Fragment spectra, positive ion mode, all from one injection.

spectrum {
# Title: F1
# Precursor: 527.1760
524.282, 996
343.141, 920
343.105, 1207 = C15H19O9+ loss of C9H12O4
325.099, 690
199.064, 1494
185.080, 2338 = C9H13O4+
182.049, 1016
181.121, 766 = C11H17O2+
181.050, 10000 = C9H9O4+
123.047, 709
}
Tentatively COc1cc(C(=O)OCC2OC(Oc3cc(OC)c(OC)c(OC)c3)C(O)C(O)C2O)cc(OC)c1O or a related isomer (C24H30O13, [M+H]+). Class: Tannins. A better scan would help confirm this. tR 172 s.

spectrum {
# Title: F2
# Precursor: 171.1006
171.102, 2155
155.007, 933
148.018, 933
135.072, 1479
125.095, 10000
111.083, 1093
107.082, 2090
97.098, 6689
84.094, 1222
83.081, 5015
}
The ion is C9H15O3+. A better scan would help confirm this. Much of the strong signal is not assigned to this ion. tR 168 s.

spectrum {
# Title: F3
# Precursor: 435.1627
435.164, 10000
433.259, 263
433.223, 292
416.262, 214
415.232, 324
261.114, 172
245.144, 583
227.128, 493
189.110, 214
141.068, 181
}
Tentative composition C20H28NaO9+. A better scan would help confirm this. tR 208 s.

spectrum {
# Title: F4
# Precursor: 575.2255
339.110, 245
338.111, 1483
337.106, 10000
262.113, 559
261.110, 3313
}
Tentative composition C31H36NaO9+. tR 203 s.

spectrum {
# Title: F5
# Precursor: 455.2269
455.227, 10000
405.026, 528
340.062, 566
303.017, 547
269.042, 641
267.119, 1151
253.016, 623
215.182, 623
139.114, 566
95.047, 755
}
Tentative composition C21H36NaO9+. This ion alone may not settle the call. tR 207 s.

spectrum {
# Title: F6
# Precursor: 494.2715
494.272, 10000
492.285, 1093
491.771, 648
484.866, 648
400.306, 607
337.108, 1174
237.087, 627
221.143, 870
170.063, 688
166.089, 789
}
Tentative composition C26H40NO8+. This ion alone may not settle the call. tR 174 s.

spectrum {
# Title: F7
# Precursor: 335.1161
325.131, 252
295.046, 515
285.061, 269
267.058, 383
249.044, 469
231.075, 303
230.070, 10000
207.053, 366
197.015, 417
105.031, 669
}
Formula candidates: C15H19N4O3S+ 0.25. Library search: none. tR 177 s.

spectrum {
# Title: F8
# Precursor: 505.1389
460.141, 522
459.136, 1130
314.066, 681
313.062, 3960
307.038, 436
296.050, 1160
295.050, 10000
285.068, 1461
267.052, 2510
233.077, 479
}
Neutral losses: CH2O2 to 459.136. Formula candidates: C22H25N4O8S+ 0.13. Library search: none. tR 176 s.

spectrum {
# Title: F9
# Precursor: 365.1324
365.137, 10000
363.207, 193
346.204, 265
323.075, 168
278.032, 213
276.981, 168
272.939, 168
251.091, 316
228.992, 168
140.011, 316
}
Tentative composition C20H22NaO5+. This ion alone may not settle the call. tR 214 s.

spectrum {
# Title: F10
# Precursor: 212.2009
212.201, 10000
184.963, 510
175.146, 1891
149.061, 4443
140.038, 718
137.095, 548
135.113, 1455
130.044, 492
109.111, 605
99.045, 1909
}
Formula: undetermined. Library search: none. tR 198 s.

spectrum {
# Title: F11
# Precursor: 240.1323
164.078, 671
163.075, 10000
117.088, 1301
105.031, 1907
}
Formula candidates: C11H18N3O3+ 0.12. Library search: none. tR 206 s.

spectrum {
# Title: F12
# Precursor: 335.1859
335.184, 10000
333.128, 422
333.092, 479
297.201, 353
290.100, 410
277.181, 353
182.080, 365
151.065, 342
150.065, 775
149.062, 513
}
Tentative composition C17H28NaO5+. This ion alone may not settle the call. tR 195 s.

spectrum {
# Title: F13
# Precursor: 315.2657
315.266, 587 = C17H35N2O3+ (precursor)
213.205, 1620
212.201, 10000 = C13H26NO+ loss of C4H9NO2
150.063, 457
149.059, 3914 = C9H9O2+ loss of C8H26N2O
105.025, 215
}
[M+H]+ of C17H34N2O3; best candidate, uncertain: 2-[3-(decanoylamino)propyl-dimethylazaniumyl]acetate, CCCCCCCCCC(=O)NCCC[N+](C)(C)CC(=O)[O-]. tR 198 s.
Structure candidates for C17H34N2O3 [M+H]+, most likely first: 0.52 2-[3-(decanoylamino)propyl-dimethylazaniumyl]acetate, CCCCCCCCCC(=O)NCCC[N+](C)(C)CC(=O)[O-]; 0.48 something else

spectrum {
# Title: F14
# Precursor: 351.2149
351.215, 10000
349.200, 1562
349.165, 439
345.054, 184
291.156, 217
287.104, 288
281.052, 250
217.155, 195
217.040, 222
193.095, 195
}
Tentative composition C18H32NaO5+. A better scan would help confirm this. tR 193 s.

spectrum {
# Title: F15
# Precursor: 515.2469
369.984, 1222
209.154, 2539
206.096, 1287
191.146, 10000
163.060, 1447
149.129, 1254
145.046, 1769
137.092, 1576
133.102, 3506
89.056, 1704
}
The ion is C25H39O11+. A better scan would help confirm this. Much of the strong signal is not assigned to this ion. tR 173 s.

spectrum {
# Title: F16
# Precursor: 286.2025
286.201, 7734 = C15H28NO4+ (precursor)
271.106, 214
253.171, 230
227.126, 1004 = C12H19O4+ loss of C3H9N
185.166, 240
184.169, 10000 = C11H22NO+ loss of C4H6O3
85.025, 1085
}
The ion is C15H28NO4+. Class: Fatty Acyls. A better scan would help confirm this. tR 173 s.

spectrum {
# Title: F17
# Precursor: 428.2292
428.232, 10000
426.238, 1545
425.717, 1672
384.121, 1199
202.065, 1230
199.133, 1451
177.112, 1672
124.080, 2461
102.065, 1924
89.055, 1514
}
Formula: undetermined. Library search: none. tR 170 s.

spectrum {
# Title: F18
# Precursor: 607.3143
607.317, 7549 = C33H43N4O7+ (precursor)
388.209, 2820
387.205, 10000
370.201, 1841 = C22H28NO4+
369.193, 6841
367.142, 850
366.141, 2720
365.133, 1345
351.183, 1133
261.111, 1884
}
Tentative composition C33H43N4O7+. A better scan would help confirm this. tR 203 s.

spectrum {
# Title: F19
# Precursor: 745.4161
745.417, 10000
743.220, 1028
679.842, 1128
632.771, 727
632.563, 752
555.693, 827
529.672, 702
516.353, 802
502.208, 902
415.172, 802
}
The ion is C32H66NaO17+. This ion alone may not settle the call. tR 166 s.

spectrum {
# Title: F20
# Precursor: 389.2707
389.270, 7471 = C24H37O4+ (precursor)
371.257, 5459 = C24H35O3+ loss of H2O
354.254, 2856
353.249, 10000 = C24H33O2+ loss of 2 H2O
335.234, 3279 = C24H31O+ loss of 3 H2O
317.229, 1062
311.202, 970 = C21H27O2+ loss of C3H10O2
271.170, 1538 = C18H23O2+ loss of C6H14O2
245.154, 1465 = C16H21O2+ loss of C8H16O2
197.131, 1355 = C15H17+ loss of C9H20O4
}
Ion C24H37O4+, likely [M+H]+ of C24H36O4; structure open. Class: Steroids and steroid derivatives. tR 210 s.
Structure candidates, most likely first: 0.10 3,12-Diketocholanic acid, CC(CCC(=O)O)C1CCC2C3CCC4CC(=O)CCC4(C)C3CC(=O)C12C as [M+H]+; 0.06 7-Ketodeoxycholic acid, CC(CCC(=O)O)C1CCC2C3C(=O)CC4CC(O)CCC4(C)C3CC(O)C12C as [M+H-H2O]+; 0.84 something else

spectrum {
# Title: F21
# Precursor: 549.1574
549.155, 10000 = C24H30NaO13+ (precursor)
537.626, 661
405.186, 661
337.104, 5249 = C18H18NaO5+
290.086, 640
235.078, 661
233.075, 1301 = C11H14NaO4+
177.112, 744 = C8H17O4+
177.057, 661
89.059, 868 = C4H9O2+
}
Ion C24H30NaO13+, likely [M+Na]+ of C24H30O13; structure open. This ion alone may not settle the call. tR 172 s.

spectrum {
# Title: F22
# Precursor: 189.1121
189.113, 10000 = C9H17O4+ (precursor)
172.110, 944
171.102, 4163 = C9H15O3+ loss of H2O
163.109, 729
160.056, 622
153.089, 966 = C9H13O2+ loss of 2 H2O
147.055, 622
125.095, 4570 = C8H13O+ loss of CH2O2 + H2O
98.099, 1008
97.099, 2510 = C7H13+ loss of C2H4O4
}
[M+H]+ of C9H16O4; best candidate, uncertain: Azelaic acid, O=C(O)CCCCCCCC(=O)O. Class: Fatty Acyls. tR 168 s.
Structure candidates for C9H16O4 [M+H]+, most likely first: 0.65 Azelaic acid, O=C(O)CCCCCCCC(=O)O; 0.35 something else

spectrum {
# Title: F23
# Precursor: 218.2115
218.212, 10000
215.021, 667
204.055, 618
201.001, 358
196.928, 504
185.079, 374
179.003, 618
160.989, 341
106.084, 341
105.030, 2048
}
Tentative composition C12H28NO2+. A better scan would help confirm this. tR 173 s.

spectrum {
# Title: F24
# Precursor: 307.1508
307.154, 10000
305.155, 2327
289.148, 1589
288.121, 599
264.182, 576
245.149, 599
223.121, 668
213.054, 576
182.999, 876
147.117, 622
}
Tentative composition C15H24NaO5+. A better scan would help confirm this. tR 171 s.

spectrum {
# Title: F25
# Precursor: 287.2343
287.236, 1019
185.173, 1057
184.170, 10000 = C11H22NO+ from *CCCNC(=O)CCCCCCC
127.112, 213
}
[M+H]+ of C15H30N2O3, probably carboxymethyl-dimethyl-[3-(octanoylamino)propyl]azanium, CCCCCCCC(=O)NCCC[N+](C)(C)CC(=O)[O-]. tR 171 s.
Structure candidates for C15H30N2O3 [M+H]+, most likely first: 0.82 carboxymethyl-dimethyl-[3-(octanoylamino)propyl]azanium, CCCCCCCC(=O)NCCC[N+](C)(C)CC(=O)[O-]; 0.18 something else

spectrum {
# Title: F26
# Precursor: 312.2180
312.218, 5151 = C17H30NO4+ (precursor)
310.203, 3469
253.145, 974 = C14H21O4+ loss of C3H9N
250.915, 852
173.133, 1318
157.048, 1501 = C7H9O4+ loss of C10H21N
149.058, 10000 = C9H9O2+ loss of C8H21NO2
123.114, 1420
121.100, 933 = C9H13+ loss of C8H17NO4
85.025, 1460
}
Tentative composition C17H30NO4+. Class: Fatty Acyls. A better scan would help confirm this. tR 181 s.

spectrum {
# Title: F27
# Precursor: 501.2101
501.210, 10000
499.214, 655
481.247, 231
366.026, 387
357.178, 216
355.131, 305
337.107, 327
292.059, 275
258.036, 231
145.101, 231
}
The ion is C25H34NaO9+. This ion alone may not settle the call. tR 166 s.

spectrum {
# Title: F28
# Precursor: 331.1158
331.116, 8228 = C18H19O6+ (precursor)
293.217, 784
277.218, 706
199.107, 580
191.122, 407
189.112, 502
176.078, 721
158.056, 486
149.060, 10000 = C9H9O2+ loss of C9H10O4
135.002, 407
}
Ion C18H19O6+, likely [M+H]+ of C18H18O6; structure open. Class: Benzene and substituted derivatives. A better scan would help confirm this. tR 211 s.
Structure candidates for C18H18O6 [M+H]+, most likely first: 0.15 O=C(OCCOCCOC(=O)c1ccc(O)cc1)c1ccccc1 (in silico); 0.06 O=C(OCCOCCOC(=O)c1ccccc1O)c1ccccc1 (in silico); 0.79 something else

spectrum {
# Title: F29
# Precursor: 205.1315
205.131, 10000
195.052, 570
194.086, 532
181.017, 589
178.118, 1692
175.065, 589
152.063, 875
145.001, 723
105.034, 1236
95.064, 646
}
The ion is C10H18N2NaO+. A better scan would help confirm this. tR 179 s.

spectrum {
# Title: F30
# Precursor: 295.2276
295.229, 3381 = C18H31O3+ (precursor)
293.211, 1050
278.219, 1866
277.217, 10000 = C18H29O2+ loss of H2O
215.022, 1195
165.129, 1399
141.131, 1195
141.091, 933 = C8H13O2+ loss of C10H18O
107.045, 904
105.032, 1487 = C7H5O+ loss of C11H26O2
}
Tentative composition C18H31O3+. tR 203 s.

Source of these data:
Species: Homo sapiens
MS platform: maXis
Material: feces
Clinical group: healthy
Project: DrugMetabolism
Accession: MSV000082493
